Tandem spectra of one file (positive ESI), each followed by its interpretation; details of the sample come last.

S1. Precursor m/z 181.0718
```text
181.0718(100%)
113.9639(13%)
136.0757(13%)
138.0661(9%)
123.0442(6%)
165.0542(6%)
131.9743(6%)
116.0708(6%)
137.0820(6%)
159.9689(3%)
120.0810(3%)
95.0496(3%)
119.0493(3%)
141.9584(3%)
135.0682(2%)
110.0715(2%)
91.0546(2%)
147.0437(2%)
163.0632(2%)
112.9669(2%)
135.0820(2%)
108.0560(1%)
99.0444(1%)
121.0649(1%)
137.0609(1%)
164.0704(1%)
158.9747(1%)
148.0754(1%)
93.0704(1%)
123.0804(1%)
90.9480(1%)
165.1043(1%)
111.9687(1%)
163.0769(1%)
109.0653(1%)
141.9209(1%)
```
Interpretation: C7H9N4O2+; most likely C7H8N4O2 as [M+H]+. No structure assigned. tR 37 s.

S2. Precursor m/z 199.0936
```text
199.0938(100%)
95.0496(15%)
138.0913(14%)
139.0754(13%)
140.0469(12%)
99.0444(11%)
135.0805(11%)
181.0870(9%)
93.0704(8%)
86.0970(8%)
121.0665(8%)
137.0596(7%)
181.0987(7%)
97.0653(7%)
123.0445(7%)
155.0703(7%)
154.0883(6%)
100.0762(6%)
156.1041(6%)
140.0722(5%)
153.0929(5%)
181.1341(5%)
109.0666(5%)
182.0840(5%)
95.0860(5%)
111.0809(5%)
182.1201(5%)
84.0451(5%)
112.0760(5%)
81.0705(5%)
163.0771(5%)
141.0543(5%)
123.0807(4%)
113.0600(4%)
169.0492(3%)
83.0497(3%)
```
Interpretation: Fragments with one fitting formula: 155.0703 C8H11O3+, 123.0445 C7H7O2+. Formula: undetermined. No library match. tR 37 s.

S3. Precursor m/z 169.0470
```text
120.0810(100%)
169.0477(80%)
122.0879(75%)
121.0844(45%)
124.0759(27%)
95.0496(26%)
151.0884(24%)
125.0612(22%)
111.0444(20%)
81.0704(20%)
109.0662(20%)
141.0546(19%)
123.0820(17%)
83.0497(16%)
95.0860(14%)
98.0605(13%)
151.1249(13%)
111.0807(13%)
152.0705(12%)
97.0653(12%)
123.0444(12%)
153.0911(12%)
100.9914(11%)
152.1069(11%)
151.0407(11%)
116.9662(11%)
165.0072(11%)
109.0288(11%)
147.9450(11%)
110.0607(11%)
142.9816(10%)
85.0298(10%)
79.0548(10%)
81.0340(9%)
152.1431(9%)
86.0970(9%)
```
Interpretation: Fragments with one fitting formula: 97.0653 C6H9O+, 83.0497 C5H7O+. Formula: undetermined. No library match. tR 38 s.

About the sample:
Listed for the study as a whole: Homo sapiens, environmental samples
Acquired on: Orbitrap (Q-Exactive)
Preparation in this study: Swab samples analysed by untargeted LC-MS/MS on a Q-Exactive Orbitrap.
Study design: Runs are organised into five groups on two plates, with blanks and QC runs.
Material: swab
